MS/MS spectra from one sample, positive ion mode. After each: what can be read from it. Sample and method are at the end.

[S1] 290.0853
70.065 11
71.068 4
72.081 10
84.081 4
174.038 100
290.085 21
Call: Tentatively 2'-Deoxyguanosine, N=c1nc(O)c2ncn(C3CC(O)C(CO)O3)c2[nH]1 or a related isomer (C10H13N5O4, [M+Na]+). Estimated probability 0.60. Observed at 66 s.
Candidates for C10H13N5O4 [M+Na]+, with the chance of each: 38% 2'-Deoxyguanosine, N=c1nc(O)c2ncn(C3CC(O)C(CO)O3)c2[nH]1; 4% Nc1nc(=O)c2ncn(C3OC(CO)CC3O)c2[nH]1; 58% none of these
Assigned peaks: 70.065 C4H8N+; 72.081 C4H10N+; 84.081 C5H10N+; 174.038 C5H5N5NaO+; 290.085 precursor

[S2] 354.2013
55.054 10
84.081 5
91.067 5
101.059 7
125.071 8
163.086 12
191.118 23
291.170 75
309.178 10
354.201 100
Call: Best ion formula, uncertain: C17H28N3O5+. Estimated probability 0.53. Observed at 138 s.
Assigned peaks: 55.054 C4H7+; 84.081 C5H10N+; 101.059 C5H9O2+; 125.071 C6H9N2O+; 163.086 C9H11N2O+; 191.118 C11H15N2O+; 291.170 C16H23N2O3+ (loss of CH5NO2); 354.201 precursor

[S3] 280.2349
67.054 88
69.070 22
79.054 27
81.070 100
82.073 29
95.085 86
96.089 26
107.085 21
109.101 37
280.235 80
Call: Composition C18H31O2+; not identified further. Class: Fatty Acyls. What was isolated is the M+1 isotope of that ion. Estimated probability 0.98. Observed at 382 s.

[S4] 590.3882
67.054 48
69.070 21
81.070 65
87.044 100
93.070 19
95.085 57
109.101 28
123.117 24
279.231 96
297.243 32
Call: Ion C30H56NO10+, likely [M+NH4]+ of C30H52O10; structure open. Estimated probability 0.76. Observed at 407 s.
Assigned peaks: 67.054 C5H7+; 69.070 C5H9+; 81.070 C6H9+; 87.044 C4H7O2+; 93.070 C7H9+; 95.085 C7H11+; 109.101 C8H13+; 123.117 C9H15+; 279.231 C18H31O2+; 297.243 C18H33O3+

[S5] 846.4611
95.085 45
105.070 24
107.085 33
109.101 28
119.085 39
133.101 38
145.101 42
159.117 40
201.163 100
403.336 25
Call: Best ion formula, uncertain: C45H68NO14+. Estimated probability 0.84. Observed at 467 s.
Assigned peaks: 95.085 C7H11+; 105.070 C8H9+; 107.085 C8H11+; 109.101 C8H13+; 119.085 C9H11+; 133.101 C10H13+; 145.101 C11H13+; 159.117 C12H15+; 201.163 C15H21+; 403.336 C30H43+

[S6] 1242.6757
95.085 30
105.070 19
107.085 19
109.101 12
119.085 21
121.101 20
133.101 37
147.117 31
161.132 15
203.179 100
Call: Fragments with one fitting formula: 161.132 C12H17+, 147.117 C11H15+, 133.101 C10H13+, 121.101 C9H13+, 119.085 C9H11+, 109.101 C8H13+, 107.085 C8H11+, 105.070 C8H9+, 95.085 C7H11+. No formula scored well. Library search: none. Observed at 499 s.

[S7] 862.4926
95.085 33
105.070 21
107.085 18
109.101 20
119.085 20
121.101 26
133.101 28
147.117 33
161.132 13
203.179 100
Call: Best ion formula, uncertain: C46H72NO14+. Estimated probability 0.56. Observed at 503 s.
Assigned peaks: 95.085 C7H11+; 105.070 C8H9+; 107.085 C8H11+; 109.101 C8H13+; 119.085 C9H11+; 121.101 C9H13+; 133.101 C10H13+; 147.117 C11H15+; 161.132 C12H17+; 203.179 C15H23+

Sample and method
Organism: Mus musculus
Instrument: Q Exactive
Study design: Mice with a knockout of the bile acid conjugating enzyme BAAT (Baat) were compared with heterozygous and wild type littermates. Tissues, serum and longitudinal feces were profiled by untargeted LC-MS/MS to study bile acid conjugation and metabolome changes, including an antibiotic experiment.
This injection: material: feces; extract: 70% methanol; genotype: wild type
Title: BAAT knockout mouse metabolome
